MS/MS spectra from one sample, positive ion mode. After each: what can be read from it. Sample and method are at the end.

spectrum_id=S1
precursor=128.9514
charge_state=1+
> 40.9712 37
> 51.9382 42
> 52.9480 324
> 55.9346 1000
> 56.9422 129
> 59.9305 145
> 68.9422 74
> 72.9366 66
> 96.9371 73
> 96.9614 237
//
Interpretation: Likely inorganic or metal-containing ion. (p = 0.80).

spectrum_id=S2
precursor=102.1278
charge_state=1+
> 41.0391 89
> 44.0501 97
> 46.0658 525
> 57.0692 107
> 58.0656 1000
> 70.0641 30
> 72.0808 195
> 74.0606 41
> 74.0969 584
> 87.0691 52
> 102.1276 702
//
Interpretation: [M+H]+ of C6H15N, probably Triethylamine, CCN(CC)CC. Likely class: Organonitrogen compounds. (p = 0.80).
Fragment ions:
41.0391 = C3H5+
44.0501 = C2H6N+
46.0658 = C2H8N+
57.0692 = C4H9+
58.0656 = C3H8N+
72.0808 = C4H10N+
74.0969 = C4H12N+
102.1276 = C6H16N+ (precursor)
Structure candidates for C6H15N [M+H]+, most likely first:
80% Triethylamine, CCN(CC)CC
20% not listed

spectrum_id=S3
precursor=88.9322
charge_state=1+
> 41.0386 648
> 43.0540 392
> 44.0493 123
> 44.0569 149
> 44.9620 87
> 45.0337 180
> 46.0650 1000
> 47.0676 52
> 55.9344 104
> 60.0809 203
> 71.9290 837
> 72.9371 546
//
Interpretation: Likely iron adduct ion: FeHO2+. (p = 0.97).

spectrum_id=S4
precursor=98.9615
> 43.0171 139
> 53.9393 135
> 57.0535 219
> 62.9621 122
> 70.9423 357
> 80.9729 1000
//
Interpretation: Likely inorganic or metal-containing ion. (p = 0.80).

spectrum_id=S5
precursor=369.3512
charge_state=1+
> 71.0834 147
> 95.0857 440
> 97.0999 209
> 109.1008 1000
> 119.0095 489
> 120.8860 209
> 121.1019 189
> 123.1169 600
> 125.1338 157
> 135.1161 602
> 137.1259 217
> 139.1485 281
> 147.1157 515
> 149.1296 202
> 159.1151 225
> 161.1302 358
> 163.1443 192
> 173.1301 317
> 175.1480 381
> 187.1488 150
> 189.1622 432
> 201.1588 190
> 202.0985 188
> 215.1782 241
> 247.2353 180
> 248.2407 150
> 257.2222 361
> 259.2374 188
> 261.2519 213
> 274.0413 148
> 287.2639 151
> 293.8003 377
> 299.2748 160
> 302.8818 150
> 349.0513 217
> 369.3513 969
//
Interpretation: Ion formula C27H45+; adduct and structure open.

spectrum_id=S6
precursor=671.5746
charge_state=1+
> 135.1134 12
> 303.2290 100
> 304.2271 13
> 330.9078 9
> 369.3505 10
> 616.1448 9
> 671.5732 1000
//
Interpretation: Tentatively the lipid CE 18:2 (C45H76O2, [M+Na]+). (p = 0.55).
Fragment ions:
303.2290 = C18H32NaO2+
369.3505 = C27H45+
671.5732 = C45H76NaO2+ (precursor)

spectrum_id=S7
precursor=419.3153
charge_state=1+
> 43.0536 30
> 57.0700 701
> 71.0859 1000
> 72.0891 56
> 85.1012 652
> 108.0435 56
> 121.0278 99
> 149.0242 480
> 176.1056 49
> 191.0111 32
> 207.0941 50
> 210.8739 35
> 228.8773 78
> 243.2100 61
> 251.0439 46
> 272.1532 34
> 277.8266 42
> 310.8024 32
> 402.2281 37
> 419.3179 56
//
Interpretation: Best ion formula, uncertain: C26H43O4+. This spectrum alone may not be enough to confirm it. (p = 0.75).
Fragment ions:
57.0700 = C4H9+
71.0859 = C5H11+
85.1012 = C6H13+
121.0278 = C7H5O2+
243.2100 = C18H27+
419.3179 = C26H43O4+ (precursor)

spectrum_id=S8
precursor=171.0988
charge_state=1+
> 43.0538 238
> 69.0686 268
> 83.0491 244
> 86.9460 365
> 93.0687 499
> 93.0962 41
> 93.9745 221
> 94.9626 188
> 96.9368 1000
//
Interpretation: Low-mass fragments fit 43.0538 C3H7+. No formula scored well. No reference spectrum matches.

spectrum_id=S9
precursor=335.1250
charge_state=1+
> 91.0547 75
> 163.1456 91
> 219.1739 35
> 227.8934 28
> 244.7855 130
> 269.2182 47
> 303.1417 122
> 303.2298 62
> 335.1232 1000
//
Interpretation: Best ion formula, uncertain: C19H20NaO4+.

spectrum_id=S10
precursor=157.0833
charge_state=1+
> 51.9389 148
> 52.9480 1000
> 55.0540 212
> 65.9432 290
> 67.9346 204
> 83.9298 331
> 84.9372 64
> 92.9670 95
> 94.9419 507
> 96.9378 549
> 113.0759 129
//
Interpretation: Likely inorganic or metal-containing ion. (p = 0.80).

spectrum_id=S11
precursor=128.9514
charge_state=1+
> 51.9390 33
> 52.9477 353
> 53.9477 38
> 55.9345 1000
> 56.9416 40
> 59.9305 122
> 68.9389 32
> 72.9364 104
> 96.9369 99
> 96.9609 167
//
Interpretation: Likely inorganic or metal-containing ion. (p = 0.80).

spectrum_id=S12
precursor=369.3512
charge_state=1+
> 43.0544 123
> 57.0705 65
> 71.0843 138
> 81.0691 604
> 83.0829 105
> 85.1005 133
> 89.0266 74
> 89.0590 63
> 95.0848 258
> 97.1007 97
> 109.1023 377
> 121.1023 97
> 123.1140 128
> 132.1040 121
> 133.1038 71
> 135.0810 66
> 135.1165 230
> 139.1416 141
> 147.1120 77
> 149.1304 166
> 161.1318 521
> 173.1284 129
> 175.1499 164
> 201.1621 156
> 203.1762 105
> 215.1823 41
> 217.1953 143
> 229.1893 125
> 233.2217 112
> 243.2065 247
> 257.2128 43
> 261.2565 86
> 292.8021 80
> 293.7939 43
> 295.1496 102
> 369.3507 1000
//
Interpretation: Ion formula C27H45+; adduct and structure open.

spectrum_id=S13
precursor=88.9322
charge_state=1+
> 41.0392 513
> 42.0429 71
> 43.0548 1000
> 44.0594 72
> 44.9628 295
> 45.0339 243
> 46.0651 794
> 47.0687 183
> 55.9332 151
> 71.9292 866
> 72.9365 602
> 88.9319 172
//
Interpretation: Likely iron adduct ion: FeHO2+. (p = 0.97).

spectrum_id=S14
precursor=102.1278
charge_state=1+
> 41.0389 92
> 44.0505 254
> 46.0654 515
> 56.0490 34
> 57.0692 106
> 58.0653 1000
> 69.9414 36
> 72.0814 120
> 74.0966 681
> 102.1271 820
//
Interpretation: [M+H]+ of C6H15N, probably Triethylamine, CCN(CC)CC. Likely class: Organonitrogen compounds. (p = 0.80).
Fragment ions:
41.0389 = C3H5+
46.0654 = C2H8N+
57.0692 = C4H9+
58.0653 = C3H8N+
72.0814 = C4H10N+
74.0966 = C4H12N+
102.1271 = C6H16N+ (precursor)
Structure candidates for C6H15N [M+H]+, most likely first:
80% Triethylamine, CCN(CC)CC
20% not listed

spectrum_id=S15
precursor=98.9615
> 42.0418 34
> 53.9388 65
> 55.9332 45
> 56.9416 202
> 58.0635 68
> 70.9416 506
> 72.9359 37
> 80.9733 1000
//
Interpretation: Likely inorganic or metal-containing ion. (p = 0.80).

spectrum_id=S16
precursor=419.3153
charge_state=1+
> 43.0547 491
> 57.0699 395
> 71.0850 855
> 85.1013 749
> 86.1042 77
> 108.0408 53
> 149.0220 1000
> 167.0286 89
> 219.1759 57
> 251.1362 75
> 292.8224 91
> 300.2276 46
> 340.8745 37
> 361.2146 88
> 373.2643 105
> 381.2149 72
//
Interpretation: Best ion formula, uncertain: C26H43O4+. This spectrum alone may not be enough to confirm it. (p = 0.77).
Fragment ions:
43.0547 = C3H7+
57.0699 = C4H9+
71.0850 = C5H11+
85.1013 = C6H13+
149.0220 = C8H5O3+

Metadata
Source: Homo sapiens
MS platform: 6545 Q-TOF LC/MS
Study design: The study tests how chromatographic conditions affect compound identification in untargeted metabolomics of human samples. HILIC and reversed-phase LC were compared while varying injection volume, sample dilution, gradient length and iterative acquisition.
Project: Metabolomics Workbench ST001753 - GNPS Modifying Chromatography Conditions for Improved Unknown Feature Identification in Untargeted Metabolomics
Keywords: GNPS
